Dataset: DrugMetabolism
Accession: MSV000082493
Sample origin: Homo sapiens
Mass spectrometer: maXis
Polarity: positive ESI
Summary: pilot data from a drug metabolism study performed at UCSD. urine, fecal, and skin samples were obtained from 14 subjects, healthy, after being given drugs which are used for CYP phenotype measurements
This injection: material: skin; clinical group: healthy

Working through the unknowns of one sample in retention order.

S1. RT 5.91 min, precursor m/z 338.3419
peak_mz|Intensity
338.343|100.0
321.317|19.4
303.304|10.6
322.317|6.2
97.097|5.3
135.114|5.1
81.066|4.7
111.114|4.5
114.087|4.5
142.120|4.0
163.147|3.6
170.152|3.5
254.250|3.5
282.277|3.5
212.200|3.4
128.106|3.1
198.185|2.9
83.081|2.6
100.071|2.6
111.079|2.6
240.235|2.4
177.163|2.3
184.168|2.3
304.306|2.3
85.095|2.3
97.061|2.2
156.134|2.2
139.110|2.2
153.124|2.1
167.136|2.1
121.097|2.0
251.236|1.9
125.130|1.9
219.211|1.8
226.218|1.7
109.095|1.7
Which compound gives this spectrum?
The ion is C22H44NO+. This scan alone may not settle the call.

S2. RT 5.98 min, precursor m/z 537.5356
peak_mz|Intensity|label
282.279|100.0|C18H36NO+
537.536|75.0|C34H69N2O2+ precursor
299.306|50.4|C18H39N2O+
281.294|22.7|C18H37N2+
283.283|17.4|
535.399|15.9|
300.309|13.4|
534.387|7.1|
489.813|4.7|
254.247|4.1|C16H32NO+
271.275|3.8|
256.186|3.2|
461.284|3.0|
377.044|2.7|
534.336|2.7|
96.084|2.6|
242.032|2.6|
256.252|2.5|
194.164|2.4|
269.823|2.4|
119.046|2.3|
235.135|2.3|
418.276|2.3|
263.181|2.3|
271.125|2.3|
299.774|2.3|
81.030|2.2|
277.190|2.2|
319.143|2.2|
363.768|2.2|
459.353|2.2|
524.400|2.2|
123.126|2.1|
195.132|2.1|
203.025|2.1|
206.117|2.1|
Annotation?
[M+H]+ of C34H68N2O2; a weak lead is N-[2-(hexadecanoylamino)ethyl]hexadecanamide, CCCCCCCCCCCCCCCC(=O)NCCNC(=O)CCCCCCCCCCCCCCC or something close to it. Likely class: Fatty Acyls. Estimated probability 0.64.
Possible structures for C34H68N2O2 [M+H]+ (probability): N-[2-(hexadecanoylamino)ethyl]hexadecanamide, CCCCCCCCCCCCCCCC(=O)NCCNC(=O)CCCCCCCCCCCCCCC: 64%; not listed: 36%

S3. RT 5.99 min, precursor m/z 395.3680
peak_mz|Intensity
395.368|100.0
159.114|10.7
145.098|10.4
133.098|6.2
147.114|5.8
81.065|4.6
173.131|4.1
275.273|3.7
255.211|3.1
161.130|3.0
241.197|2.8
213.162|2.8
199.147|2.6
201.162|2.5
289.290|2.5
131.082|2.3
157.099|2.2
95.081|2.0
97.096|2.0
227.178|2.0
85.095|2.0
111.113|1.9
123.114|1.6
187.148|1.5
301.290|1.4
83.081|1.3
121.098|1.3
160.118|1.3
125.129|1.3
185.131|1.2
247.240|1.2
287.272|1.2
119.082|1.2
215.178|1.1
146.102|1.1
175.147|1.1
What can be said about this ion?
Ion formula probably C29H47+.

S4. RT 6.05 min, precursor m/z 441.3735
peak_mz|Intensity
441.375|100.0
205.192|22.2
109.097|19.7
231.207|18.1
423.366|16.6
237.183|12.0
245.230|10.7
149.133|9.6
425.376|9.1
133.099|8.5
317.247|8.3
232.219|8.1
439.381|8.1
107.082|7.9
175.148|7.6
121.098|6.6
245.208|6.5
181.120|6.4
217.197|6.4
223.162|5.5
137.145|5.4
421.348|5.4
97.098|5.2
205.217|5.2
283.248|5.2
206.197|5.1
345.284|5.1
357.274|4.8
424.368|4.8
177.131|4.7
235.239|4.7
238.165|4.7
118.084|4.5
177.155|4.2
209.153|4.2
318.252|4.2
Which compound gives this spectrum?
The ion is C30H49O2+.

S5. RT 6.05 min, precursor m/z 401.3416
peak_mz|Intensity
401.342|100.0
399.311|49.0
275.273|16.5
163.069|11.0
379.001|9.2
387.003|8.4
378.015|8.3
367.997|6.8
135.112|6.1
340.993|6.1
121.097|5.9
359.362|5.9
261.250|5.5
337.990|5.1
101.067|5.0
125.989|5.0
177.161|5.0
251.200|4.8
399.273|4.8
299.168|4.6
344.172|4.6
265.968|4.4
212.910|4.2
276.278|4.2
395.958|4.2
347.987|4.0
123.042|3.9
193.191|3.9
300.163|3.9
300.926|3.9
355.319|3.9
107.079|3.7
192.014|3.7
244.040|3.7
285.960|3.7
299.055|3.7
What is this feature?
Ion formula probably C27H45O2+. This scan alone may not settle the call.

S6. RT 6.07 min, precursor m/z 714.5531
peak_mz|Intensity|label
534.489|100.0|C34H64NO3+
262.254|82.8|C18H32N+
696.539|80.6|C40H74NO8+
516.474|45.2|C34H62NO2+
697.543|39.8|
535.497|33.8|
263.256|24.2|
504.476|20.8|C33H62NO2+
272.260|16.2|C16H34NO2+
517.483|15.4|C31H65O5+
712.565|15.4|
712.534|13.6|
698.541|12.0|
413.289|11.0|C23H41O6+
711.173|10.8|
711.536|10.2|
280.260|8.2|C18H34NO+
712.161|8.2|
445.252|7.8|
505.486|7.8|
621.433|7.4|
712.789|7.4|
317.173|7.2|C19H25O4+
245.232|6.8|
202.115|6.6|
401.285|6.4|C22H41O6+
425.386|6.2|
314.270|6.0|C18H36NO3+
414.309|6.0|
449.293|6.0|
254.260|5.8|
288.186|5.8|
343.229|5.8|
431.696|5.8|
633.487|5.8|C35H69O9+
670.516|5.8|C38H72NO8+
Best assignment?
Tentatively the lipid HexCer 34:2;O3 (C40H75NO9, [M+H]+). Estimated probability 0.58.

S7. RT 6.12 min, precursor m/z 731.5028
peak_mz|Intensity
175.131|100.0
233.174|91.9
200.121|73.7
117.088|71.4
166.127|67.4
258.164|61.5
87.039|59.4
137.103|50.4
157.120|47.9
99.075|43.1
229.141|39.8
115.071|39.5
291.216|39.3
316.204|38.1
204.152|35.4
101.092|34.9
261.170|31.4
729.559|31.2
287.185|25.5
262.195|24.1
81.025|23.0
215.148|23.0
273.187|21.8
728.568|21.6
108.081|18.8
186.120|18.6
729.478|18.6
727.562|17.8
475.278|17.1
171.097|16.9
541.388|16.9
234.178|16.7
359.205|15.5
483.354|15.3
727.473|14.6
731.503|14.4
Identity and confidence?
Ion formula probably C41H73NaO7P+. This ion alone may not settle the call.

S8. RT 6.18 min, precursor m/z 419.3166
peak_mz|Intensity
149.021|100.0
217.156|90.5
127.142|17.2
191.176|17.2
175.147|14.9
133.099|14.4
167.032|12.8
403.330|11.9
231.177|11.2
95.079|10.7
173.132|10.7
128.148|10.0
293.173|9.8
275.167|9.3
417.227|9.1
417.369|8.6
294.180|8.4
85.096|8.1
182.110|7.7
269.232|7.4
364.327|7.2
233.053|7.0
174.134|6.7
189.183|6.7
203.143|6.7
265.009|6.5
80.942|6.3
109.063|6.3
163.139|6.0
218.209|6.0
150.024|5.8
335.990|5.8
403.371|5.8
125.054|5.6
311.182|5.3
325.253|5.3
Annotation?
The ion is C26H43O4+. This scan alone may not settle the call. Some main peaks are unassigned, so the spectrum may be mixed.

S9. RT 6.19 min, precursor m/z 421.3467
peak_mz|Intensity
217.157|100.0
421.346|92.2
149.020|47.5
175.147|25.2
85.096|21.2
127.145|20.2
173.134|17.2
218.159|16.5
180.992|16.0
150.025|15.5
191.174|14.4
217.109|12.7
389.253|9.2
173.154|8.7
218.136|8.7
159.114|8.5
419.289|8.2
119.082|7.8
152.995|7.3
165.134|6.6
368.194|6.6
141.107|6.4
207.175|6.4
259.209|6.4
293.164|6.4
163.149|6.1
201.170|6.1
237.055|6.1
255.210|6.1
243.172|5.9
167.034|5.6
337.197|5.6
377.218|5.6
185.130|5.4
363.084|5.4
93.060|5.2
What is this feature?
Ion formula probably C30H45O+. This scan alone may not settle the call.

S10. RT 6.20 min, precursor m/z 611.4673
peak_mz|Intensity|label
423.362|100.0|C30H47O+
424.365|34.7|
425.375|10.8|C30H49O+
205.194|4.8|C15H25+
217.160|1.9|
608.470|1.7|
149.127|1.7|
609.447|1.6|
327.271|1.5|
407.370|1.4|
405.355|1.2|
175.108|1.1|
171.112|1.1|
189.107|1.0|
What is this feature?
Likely formula C39H62O5 ([M+H]+, ion C39H63O5+). Likely class: Prenol lipids. Estimated probability 0.89.

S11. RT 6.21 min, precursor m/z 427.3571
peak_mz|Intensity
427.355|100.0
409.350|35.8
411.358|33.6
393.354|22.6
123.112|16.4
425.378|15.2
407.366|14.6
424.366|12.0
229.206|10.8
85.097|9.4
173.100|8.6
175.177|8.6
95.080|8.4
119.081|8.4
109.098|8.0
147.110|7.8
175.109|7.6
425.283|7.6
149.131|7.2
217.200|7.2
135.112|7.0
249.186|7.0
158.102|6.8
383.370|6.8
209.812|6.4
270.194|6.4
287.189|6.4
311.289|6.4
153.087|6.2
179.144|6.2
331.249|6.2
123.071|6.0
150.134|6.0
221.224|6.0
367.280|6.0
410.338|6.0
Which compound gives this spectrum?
Ion formula probably C29H47O2+.

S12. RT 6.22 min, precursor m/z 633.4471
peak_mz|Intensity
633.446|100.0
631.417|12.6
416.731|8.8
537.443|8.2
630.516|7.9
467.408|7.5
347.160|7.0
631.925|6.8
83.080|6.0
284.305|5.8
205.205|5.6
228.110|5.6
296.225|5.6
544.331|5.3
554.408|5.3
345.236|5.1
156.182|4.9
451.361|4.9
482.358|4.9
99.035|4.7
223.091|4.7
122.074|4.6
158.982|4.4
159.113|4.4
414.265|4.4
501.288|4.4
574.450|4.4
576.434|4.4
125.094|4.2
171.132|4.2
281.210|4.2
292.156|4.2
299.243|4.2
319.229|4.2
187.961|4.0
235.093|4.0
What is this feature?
Ion formula probably C39H62NaO5+. This ion alone may not settle the call.

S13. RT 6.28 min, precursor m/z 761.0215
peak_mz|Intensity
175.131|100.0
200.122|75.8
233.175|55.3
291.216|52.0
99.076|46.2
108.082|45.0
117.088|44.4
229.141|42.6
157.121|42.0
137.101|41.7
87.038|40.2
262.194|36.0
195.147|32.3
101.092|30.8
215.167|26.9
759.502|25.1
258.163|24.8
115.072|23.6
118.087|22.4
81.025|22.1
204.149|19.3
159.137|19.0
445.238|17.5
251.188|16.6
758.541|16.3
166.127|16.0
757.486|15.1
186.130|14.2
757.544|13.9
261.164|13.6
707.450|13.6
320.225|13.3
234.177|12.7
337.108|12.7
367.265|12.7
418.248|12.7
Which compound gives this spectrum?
Low-mass fragments fit 118.087 C5H12NO2+, 108.082 C7H10N+. No formula scored well. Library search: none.

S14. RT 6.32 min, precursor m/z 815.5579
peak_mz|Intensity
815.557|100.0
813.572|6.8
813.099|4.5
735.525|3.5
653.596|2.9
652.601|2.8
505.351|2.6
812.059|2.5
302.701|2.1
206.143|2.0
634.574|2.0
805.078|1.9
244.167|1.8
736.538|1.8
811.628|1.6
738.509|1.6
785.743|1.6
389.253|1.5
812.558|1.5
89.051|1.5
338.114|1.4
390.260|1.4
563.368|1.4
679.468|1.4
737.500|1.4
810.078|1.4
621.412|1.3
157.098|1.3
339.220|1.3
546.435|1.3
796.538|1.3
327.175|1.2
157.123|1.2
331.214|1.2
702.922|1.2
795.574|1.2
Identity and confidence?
The ion is C46H81NaO8P+. This ion alone may not settle the call.

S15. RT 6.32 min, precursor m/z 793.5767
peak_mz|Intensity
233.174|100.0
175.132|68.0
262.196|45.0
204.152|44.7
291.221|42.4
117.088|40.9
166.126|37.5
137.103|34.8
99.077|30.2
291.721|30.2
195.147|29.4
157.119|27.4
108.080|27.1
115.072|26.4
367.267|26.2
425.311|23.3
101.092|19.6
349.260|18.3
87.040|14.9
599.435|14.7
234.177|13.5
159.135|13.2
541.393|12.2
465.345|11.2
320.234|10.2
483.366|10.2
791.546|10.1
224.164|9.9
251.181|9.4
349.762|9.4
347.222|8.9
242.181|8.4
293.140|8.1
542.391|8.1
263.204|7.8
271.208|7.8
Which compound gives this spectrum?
Ion formula probably C44H83NaO8P+. This ion alone may not settle the call.

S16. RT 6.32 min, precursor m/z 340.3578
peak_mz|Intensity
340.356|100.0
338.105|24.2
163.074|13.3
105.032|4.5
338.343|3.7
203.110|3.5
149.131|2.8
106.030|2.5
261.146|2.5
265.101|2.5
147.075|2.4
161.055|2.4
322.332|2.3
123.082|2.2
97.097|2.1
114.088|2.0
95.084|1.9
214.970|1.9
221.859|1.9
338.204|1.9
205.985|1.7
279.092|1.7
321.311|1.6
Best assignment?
Ion formula probably C22H46NO+. This scan alone may not settle the call.
